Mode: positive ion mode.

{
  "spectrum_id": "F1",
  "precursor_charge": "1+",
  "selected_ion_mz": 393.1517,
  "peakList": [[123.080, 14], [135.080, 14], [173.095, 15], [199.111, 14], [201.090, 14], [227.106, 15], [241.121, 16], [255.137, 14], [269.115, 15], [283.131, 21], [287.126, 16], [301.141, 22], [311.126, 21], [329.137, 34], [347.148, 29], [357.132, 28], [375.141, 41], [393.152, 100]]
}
Neutral losses: H2O to 375.141, 2 H2O to 357.132, CH2O2 to 347.148, CH2O2 + H2O to 329.137. By mass alone: 135.080 C9H11O+, 123.080 C8H11O+. Retention time: 4.7 min.

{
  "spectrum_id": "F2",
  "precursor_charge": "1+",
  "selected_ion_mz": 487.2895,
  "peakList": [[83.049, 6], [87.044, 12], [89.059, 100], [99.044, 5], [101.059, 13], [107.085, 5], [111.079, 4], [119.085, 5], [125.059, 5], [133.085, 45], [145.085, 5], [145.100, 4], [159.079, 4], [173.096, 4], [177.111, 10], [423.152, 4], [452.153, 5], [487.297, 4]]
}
By mass alone: 145.085 C7H13O3+, 133.085 C6H13O3+, 101.059 C5H9O2+, 89.059 C4H9O2+, 87.044 C4H7O2+, 83.049 C5H7O+. Commonly read as 133.085 (polyethylene glycol unit), 89.059 (polyethylene glycol unit), though other structures fit. Candidate ion formulas, none certain: C22H47O9S+ (89% of fragment height). Retention time: 5.1 min.

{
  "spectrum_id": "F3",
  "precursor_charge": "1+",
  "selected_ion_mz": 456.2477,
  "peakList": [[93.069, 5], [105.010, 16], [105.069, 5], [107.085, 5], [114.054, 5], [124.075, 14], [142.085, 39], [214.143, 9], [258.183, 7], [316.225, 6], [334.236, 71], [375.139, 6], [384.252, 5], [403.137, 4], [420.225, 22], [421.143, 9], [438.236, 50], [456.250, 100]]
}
Neutral losses: H2O to 438.236. Candidate ion formulas, none certain: C23H39NO6P+ (79% of fragment height). If right, neutral C23H38NO6P, [M+H]+. Assuming C23H39NO6P+: assigned ions: 438.236 C23H37NO5P+, 334.236 C20H32NO3+, 316.225 C20H30NO2+, 258.183 C17H24NO+, 214.143 C11H20NO3+, 142.085 C7H12NO2+, 124.075 C7H10NO+, 114.054 C5H8NO2+, 107.085 C8H11+, 105.069 C8H9+, 93.069 C7H9+. Retention time: 5.0 min.

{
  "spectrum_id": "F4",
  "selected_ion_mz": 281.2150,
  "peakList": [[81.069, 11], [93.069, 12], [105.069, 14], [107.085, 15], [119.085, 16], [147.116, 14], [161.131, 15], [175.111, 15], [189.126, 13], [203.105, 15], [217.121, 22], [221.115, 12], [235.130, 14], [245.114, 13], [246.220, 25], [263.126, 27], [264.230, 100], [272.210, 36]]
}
By mass alone: 81.069 C6H9+. Retention time: 4.8 min.

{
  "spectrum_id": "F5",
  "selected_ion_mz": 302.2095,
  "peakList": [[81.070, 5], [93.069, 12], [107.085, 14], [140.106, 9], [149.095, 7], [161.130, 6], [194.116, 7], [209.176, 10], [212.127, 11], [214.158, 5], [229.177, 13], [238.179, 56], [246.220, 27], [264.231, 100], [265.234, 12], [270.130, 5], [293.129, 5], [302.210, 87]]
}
Tentative composition C19H28NO2+. Retention time: 4.7 min.

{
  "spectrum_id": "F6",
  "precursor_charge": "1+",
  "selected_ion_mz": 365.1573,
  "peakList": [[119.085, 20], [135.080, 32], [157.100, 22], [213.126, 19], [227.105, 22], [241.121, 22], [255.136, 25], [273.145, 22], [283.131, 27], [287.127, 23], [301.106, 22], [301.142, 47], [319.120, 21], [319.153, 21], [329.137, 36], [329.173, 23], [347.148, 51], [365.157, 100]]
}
C19H25O7+; most likely C19H24O7 as [M+H]+. No structure assigned. Confidence 0.88. Retention time: 5.0 min.
Assigned peaks: 365.157 C19H25O7+ precursor; 329.137 C19H21O5+ loss of 2 H2O; 301.142 C18H21O4+ loss of CH2O2 + H2O; 287.127 C17H19O4+ loss of C2H6O3; 283.131 C18H19O3+ loss of CH6O4; 255.136 C17H19O2+; 241.121 C16H17O2+; 227.105 C15H15O2+; 213.126 C15H17O+; 157.100 C12H13+; 135.080 C9H11O+; 119.085 C9H11+

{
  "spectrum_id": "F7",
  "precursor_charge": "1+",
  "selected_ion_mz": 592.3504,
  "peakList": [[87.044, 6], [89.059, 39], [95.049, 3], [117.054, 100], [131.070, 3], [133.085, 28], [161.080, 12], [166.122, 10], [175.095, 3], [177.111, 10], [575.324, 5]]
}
Likely COC(=O)COCCOCCOCCOCCOCCOCCOCCOCCOCCOCCOCCO (C25H50O14, [M+NH4]+). Confidence 0.73. Retention time: 4.9 min.
Assigned peaks: 575.324 C25H51O14+ loss of NH3; 177.111 C8H17O4+ (*CCOCCOCCOCCO); 166.122 C10H16NO+; 161.080 C7H13O4+; 133.085 C6H13O3+ (*CCOCCOCCO); 117.054 C5H9O3+; 89.059 C4H9O2+ (*CCOCCO); 87.044 C4H7O2+
Ranked candidates for C25H50O14 [M+NH4]+: COC(=O)COCCOCCOCCOCCOCCOCCOCCOCCOCCOCCOCCO, p=0.73; none of these, p=0.27

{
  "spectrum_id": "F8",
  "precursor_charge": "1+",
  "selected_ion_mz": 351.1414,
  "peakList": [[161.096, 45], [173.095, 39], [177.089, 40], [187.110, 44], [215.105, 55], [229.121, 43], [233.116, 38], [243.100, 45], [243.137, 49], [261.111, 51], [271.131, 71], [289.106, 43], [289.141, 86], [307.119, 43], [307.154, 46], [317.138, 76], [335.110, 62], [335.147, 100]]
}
Tentative composition C18H23O7+. Confidence 0.75. Retention time: 4.8 min.
Assigned peaks: 335.110 C17H19O7+ loss of CH4; 289.141 C17H21O4+ loss of CH2O3; 271.131 C17H19O3+ loss of CH4O4; 261.111 C15H17O4+ loss of C3H6O3; 243.137 C16H19O2+; 243.100 C15H15O3+; 233.116 C14H17O3+; 229.121 C15H17O2+; 215.105 C14H15O2+; 187.110 C13H15O+; 177.089 C11H13O2+; 173.095 C12H13O+; 161.096 C11H13O+

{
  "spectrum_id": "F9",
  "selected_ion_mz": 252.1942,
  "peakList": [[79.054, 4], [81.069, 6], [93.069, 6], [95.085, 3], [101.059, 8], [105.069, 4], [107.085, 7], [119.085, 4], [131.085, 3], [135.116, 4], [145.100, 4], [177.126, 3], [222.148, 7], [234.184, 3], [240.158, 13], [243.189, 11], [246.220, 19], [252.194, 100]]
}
Tentative composition C15H26NO2+. Confidence 0.72. Retention time: 4.7 min.
Assigned peaks: 252.194 C15H26NO2+ precursor; 234.184 C15H24NO+ loss of H2O; 222.148 C13H20NO2+ loss of C2H6; 177.126 C12H17O+ loss of C3H9NO; 135.116 C10H15+; 131.085 C10H11+; 119.085 C9H11+; 107.085 C8H11+; 105.069 C8H9+; 101.059 C5H9O2+; 95.085 C7H11+; 93.069 C7H9+; 81.069 C6H9+; 79.054 C6H7+

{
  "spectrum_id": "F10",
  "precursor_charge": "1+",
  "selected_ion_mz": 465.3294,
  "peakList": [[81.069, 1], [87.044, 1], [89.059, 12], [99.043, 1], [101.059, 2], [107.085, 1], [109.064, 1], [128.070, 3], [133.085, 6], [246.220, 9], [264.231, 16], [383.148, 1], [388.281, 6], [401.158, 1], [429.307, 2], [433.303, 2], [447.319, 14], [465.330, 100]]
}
Tentative composition C26H45N2O5+. Confidence 0.84. Retention time: 5.0 min.
Assigned peaks: 465.330 C26H45N2O5+ precursor; 447.319 C26H43N2O4+ loss of H2O; 433.303 C25H41N2O4+ loss of CH4O; 429.307 C26H41N2O3+ loss of 2 H2O; 388.281 C24H38NO3+ loss of C2H7NO2; 264.231 C17H30NO+; 246.220 C17H28N+; 128.070 C6H10NO2+; 109.064 C7H9O+; 107.085 C8H11+; 101.059 C5H9O2+; 99.043 C5H7O2+; 87.044 C4H7O2+; 81.069 C6H9+

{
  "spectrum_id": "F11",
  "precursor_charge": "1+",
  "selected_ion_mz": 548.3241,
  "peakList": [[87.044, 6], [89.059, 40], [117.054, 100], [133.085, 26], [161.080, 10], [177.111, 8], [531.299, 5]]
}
Likely COC(=O)COCCOCCOCCOCCOCCOCCOCCOCCOCCOCCO (C23H46O13, [M+NH4]+). Confidence 0.73. Retention time: 4.8 min.
Assigned peaks: 531.299 C23H47O13+ loss of NH3; 177.111 C8H17O4+ (*CCOCCOCCOCCO); 161.080 C7H13O4+; 133.085 C6H13O3+ (*CCOCCOCCO); 117.054 C5H9O3+; 89.059 C4H9O2+ (*CCOCCO); 87.044 C4H7O2+
Ranked candidates for C23H46O13 [M+NH4]+: COC(=O)COCCOCCOCCOCCOCCOCCOCCOCCOCCOCCO, p=0.73; O=C(O)CCOCCOCCOCCOCCOCCOCCOCCOCCOCCOCCO, p=0.04; none of these, p=0.23

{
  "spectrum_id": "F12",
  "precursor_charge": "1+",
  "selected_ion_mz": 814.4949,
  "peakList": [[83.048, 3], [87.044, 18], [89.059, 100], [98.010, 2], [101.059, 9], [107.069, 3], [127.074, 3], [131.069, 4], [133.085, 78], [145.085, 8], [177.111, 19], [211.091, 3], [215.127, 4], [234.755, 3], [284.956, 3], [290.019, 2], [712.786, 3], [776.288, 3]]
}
C35H76NO19+; most likely C35H72O19 as [M+NH4]+. No structure assigned. Confidence 0.90. Retention time: 4.7 min.
Assigned peaks: 177.111 C8H17O4+; 145.085 C7H13O3+; 133.085 C6H13O3+; 101.059 C5H9O2+; 89.059 C4H9O2+; 87.044 C4H7O2+
Ranked candidates for C35H72O19 [M+NH4]+: OCCOCCOCCOCCOCCOCCOCCOCCOCCOCCOCCOCCOCCOCCOCCOCCOCC(O)CO (in silico), p=0.08; OCCOCCOCCOCCOCC(COCCOCCOCCO)(COCCOCCOCCOCCO)COCCOCCOCCOCCO, p=0.05; none of these, p=0.87

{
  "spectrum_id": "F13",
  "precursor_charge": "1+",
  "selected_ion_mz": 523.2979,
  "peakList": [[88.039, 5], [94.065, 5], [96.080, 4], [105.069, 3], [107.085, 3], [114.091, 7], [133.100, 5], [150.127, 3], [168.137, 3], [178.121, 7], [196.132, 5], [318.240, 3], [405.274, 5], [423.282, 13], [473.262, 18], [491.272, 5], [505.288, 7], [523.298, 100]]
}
Tentative composition C27H43N2O8+. Confidence 0.82. Retention time: 4.8 min.
Assigned peaks: 523.298 C27H43N2O8+ precursor; 505.288 C27H41N2O7+ loss of H2O; 491.272 C26H39N2O7+ loss of CH4O; 473.262 C26H37N2O6+ loss of CH6O2; 423.282 C23H39N2O5+; 318.240 C20H32NO2+; 196.132 C11H18NO2+; 178.121 C11H16NO+; 168.137 C10H18NO+; 150.127 C10H16N+; 133.100 C10H13+; 114.091 C6H12NO+; 107.085 C8H11+; 105.069 C8H9+; 96.080 C6H10N+; 94.065 C6H8N+; 88.039 C3H6NO2+

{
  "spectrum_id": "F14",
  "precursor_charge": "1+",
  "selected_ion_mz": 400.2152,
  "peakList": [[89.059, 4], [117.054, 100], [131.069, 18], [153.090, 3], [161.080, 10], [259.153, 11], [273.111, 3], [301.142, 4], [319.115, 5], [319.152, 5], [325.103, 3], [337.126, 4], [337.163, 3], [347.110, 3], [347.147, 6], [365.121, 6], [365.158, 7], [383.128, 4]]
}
[M+NH4]+ of C16H30O10; a weak lead is COC(=O)COCCOCCOCCOCCOCCOCC(=O)OC or something close to it. Confidence 0.51. Retention time: 4.8 min.
Assigned peaks: 259.153 C13H23O5+; 161.080 C7H13O4+; 131.069 C6H11O3+; 117.054 C5H9O3+; 89.059 C4H9O2+
Ranked candidates for C16H30O10 [M+NH4]+: COC(=O)COCCOCCOCCOCCOCCOCC(=O)OC, p=0.07; O=C(O)CCOCCOCCOCCOCCOCCOCCC(=O)O, p=0.07; none of these, p=0.86

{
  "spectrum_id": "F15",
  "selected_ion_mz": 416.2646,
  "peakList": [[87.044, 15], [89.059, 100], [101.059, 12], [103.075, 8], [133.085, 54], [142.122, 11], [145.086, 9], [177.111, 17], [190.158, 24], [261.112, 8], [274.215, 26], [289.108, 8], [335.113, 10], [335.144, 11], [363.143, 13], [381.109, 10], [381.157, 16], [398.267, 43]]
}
By mass alone: 142.122 C8H16NO+, 133.085 C6H13O3+, 103.075 C5H11O2+, 101.059 C5H9O2+, 89.059 C4H9O2+, 87.044 C4H7O2+. Commonly read as 133.085 (polyethylene glycol unit), 89.059 (polyethylene glycol unit), though other structures fit. Retention time: 4.7 min.

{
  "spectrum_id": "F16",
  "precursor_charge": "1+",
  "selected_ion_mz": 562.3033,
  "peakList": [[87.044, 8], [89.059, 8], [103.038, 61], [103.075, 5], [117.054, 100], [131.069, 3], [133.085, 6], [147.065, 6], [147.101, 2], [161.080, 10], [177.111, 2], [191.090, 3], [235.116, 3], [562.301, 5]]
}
[M+NH4]+ of C23H44O14; best candidate, uncertain: COC(=O)COCCOCCOCCOCCOCCOCCOCCOCCOCCOCC(=O)O. Confidence 0.63. Retention time: 4.9 min.
Assigned peaks: 562.301 C23H48NO14+ precursor; 161.080 C7H13O4+; 147.065 C6H11O4+; 133.085 C6H13O3+; 117.054 C5H9O3+; 103.075 C5H11O2+; 103.038 C4H7O3+; 89.059 C4H9O2+; 87.044 C4H7O2+
Ranked candidates for C23H44O14 [M+NH4]+: COC(=O)COCCOCCOCCOCCOCCOCCOCCOCCOCCOCC(=O)O, p=0.63; none of these, p=0.37

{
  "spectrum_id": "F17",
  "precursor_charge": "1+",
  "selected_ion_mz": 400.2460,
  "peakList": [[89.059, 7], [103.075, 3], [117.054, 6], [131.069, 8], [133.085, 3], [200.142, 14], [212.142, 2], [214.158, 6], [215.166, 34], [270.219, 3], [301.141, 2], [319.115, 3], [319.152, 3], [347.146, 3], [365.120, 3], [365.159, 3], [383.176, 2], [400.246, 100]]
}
Candidate ion formulas, none certain: C24H34NO4+ (72% of fragment height). If right, neutral C24H33NO4, [M+H]+. Assuming C24H34NO4+: assigned ions: 301.141 C18H21O4+, 270.219 C19H28N+, 214.158 C15H20N+, 212.142 C15H18N+, 200.142 C14H18N+, 131.069 C6H11O3+, 117.054 C5H9O3+, 103.075 C5H11O2+. Retention time: 4.9 min.

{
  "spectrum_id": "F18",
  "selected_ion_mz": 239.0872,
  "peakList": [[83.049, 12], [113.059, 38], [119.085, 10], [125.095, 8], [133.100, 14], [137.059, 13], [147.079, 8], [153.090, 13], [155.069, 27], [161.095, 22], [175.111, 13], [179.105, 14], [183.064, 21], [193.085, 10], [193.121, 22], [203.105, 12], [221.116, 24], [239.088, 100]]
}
Tentative composition C10H16NaO5+. Another ion of the same compound would help confirm this. Confidence 0.89. Retention time: 5.0 min.
Assigned peaks: 239.088 C10H16NaO5+ precursor; 183.064 C9H11O4+ loss of CH5NaO; 155.069 C8H11O3+ loss of C2H5NaO2; 153.090 C9H13O2+ loss of CH3NaO3; 147.079 C10H11O+ loss of H5NaO4; 137.059 C8H9O2+; 125.095 C8H13O+; 119.085 C9H11+; 113.059 C6H9O2+; 83.049 C5H7O+

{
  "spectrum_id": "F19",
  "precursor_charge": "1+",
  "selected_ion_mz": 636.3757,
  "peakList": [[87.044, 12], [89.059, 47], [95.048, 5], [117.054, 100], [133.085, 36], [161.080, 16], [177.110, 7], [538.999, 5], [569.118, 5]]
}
Likely COC(=O)COCCOCCOCCOCCOCCOCCOCCOCCOCCOCCOCCOCCO (C27H54O15, [M+NH4]+). Likely class: Carboxylic acids and derivatives. Confidence 0.73. Retention time: 5.1 min.
Assigned peaks: 177.110 C8H17O4+ (*CCOCCOCCOCCO); 161.080 C7H13O4+; 133.085 C6H13O3+ (*CCOCCOCCO); 117.054 C5H9O3+; 95.048 C6H7O+; 89.059 C4H9O2+ (*CCOCCO); 87.044 C4H7O2+
Ranked candidates for C27H54O15 [M+NH4]+: COC(=O)COCCOCCOCCOCCOCCOCCOCCOCCOCCOCCOCCOCCO, p=0.73; O=C(O)CCOCCOCCOCCOCCOCCOCCOCCOCCOCCOCCOCCOCCO, p=0.06; none of these, p=0.21

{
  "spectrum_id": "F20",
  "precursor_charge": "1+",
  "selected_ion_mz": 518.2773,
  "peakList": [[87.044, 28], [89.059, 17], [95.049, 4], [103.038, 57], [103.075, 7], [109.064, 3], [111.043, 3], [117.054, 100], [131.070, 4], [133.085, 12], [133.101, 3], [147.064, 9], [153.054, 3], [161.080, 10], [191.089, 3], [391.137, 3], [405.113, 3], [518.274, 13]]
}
[M+NH4]+ of C21H40O13; best candidate, uncertain: COC(=O)COCCOCCOCCOCCOCCOCCOCCOCCOCC(=O)O. Confidence 0.65. Retention time: 4.7 min.
Assigned peaks: 518.274 C21H44NO13+ precursor; 161.080 C7H13O4+; 147.064 C6H11O4+; 133.085 C6H13O3+; 131.070 C6H11O3+; 117.054 C5H9O3+; 103.075 C5H11O2+; 103.038 C4H7O3+; 89.059 C4H9O2+; 87.044 C4H7O2+
Ranked candidates for C21H40O13 [M+NH4]+: COC(=O)COCCOCCOCCOCCOCCOCCOCCOCCOCC(=O)O, p=0.65; none of these, p=0.35

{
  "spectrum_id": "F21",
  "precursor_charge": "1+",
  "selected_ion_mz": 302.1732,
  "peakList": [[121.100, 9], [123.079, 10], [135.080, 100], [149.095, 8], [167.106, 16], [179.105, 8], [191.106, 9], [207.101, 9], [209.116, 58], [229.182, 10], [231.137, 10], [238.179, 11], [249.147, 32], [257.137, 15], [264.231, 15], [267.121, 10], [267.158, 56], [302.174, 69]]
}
C18H24NO3+; most likely C18H20O3 as [M+NH4]+. No structure assigned. Confidence 0.84. Retention time: 5.1 min.
Assigned peaks: 302.174 C18H24NO3+ precursor; 249.147 C15H21O3+ loss of C3H3N; 231.137 C15H19O2+ loss of C3H5NO; 209.116 C12H17O3+ loss of C6H7N; 207.101 C12H15O3+ loss of C6H9N; 191.106 C12H15O2+; 179.105 C11H15O2+; 167.106 C10H15O2+; 149.095 C10H13O+; 135.080 C9H11O+; 123.079 C8H11O+; 121.100 C9H13+

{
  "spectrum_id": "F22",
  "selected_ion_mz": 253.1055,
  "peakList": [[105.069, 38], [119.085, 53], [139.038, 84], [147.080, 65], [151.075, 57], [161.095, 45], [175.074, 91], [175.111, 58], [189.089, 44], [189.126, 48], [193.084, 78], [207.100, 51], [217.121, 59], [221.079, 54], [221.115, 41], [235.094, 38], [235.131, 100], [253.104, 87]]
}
Ion formula C13H17O5+; adduct and structure open. Confidence 1.00. Retention time: 4.8 min.
Assigned peaks: 253.104 C13H17O5+ precursor; 235.094 C13H15O4+ loss of H2O; 221.079 C12H13O4+ loss of CH4O; 207.100 C12H15O3+ loss of CH2O2; 193.084 C11H13O3+ loss of C2H4O2; 189.089 C12H13O2+ loss of CH2O2 + H2O; 175.111 C12H15O+ loss of CH2O4; 175.074 C11H11O2+ loss of C2H6O3; 161.095 C11H13O+ loss of C2H4O4; 151.075 C9H11O2+; 147.080 C10H11O+; 139.038 C7H7O3+; 119.085 C9H11+; 105.069 C8H9+

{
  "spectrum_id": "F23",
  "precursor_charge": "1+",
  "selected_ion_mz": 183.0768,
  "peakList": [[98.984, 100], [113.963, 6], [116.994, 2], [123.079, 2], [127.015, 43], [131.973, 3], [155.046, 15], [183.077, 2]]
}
Likely Triethyl phosphate, CCOP(=O)(OCC)OCC or a close isomer (C6H15O4P, [M+H]+). Likely class: Organic phosphoric acids and derivatives. Confidence 0.76. Retention time: 5.1 min.
Assigned peaks: 183.077 C6H16O4P+ precursor; 155.046 C4H12O4P+ loss of C2H4; 127.015 C2H8O4P+ loss of C4H8; 98.984 H4O4P+ loss of C6H12
Ranked candidates for C6H15O4P [M+H]+: Triethyl phosphate, CCOP(=O)(OCC)OCC, p=0.49; none of these, p=0.51

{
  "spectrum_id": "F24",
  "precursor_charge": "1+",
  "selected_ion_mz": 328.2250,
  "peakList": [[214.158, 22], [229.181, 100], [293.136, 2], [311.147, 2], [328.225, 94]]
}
Tentative composition C21H30NO2+. Confidence 0.80. Retention time: 5.0 min.
Assigned peaks: 328.225 C21H30NO2+ precursor; 229.181 C16H23N+•; 214.158 C15H20N+

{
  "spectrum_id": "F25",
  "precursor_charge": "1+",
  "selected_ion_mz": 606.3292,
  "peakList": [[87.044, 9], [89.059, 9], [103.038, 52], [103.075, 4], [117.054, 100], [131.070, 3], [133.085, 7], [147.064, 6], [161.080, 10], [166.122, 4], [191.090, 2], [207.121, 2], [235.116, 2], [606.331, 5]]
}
Likely COC(=O)COCCOCCOCCOCCOCCOCCOCCOCCOCCOCCOCC(=O)O (C25H48O15, [M+NH4]+). Confidence 0.71. Retention time: 5.1 min.
Assigned peaks: 606.331 C25H52NO15+ precursor; 166.122 C10H16NO+; 161.080 C7H13O4+ (*CCOCCOCC(=O)OC); 147.064 C6H11O4+; 133.085 C6H13O3+; 117.054 C5H9O3+ (*CCOCC(=O)OC); 103.038 C4H7O3+; 89.059 C4H9O2+; 87.044 C4H7O2+
Ranked candidates for C25H48O15 [M+NH4]+: COC(=O)COCCOCCOCCOCCOCCOCCOCCOCCOCCOCCOCC(=O)O, p=0.71; none of these, p=0.29

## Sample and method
Source given for the study: environmental samples
Mass spectrometer: Q Exactive
Study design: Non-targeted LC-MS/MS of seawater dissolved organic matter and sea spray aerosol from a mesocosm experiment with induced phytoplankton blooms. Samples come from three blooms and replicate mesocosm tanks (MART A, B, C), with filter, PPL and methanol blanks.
Sample metadata: material: seawater dissolved organic matter; setting: BEAST 2018 mesocosm experiment; extract: PPL solid-phase extraction; bloom: 3
Dataset: Non-targted MS/MS of Seaspray Aerosols amd DOM from BEAST 2018 experiment
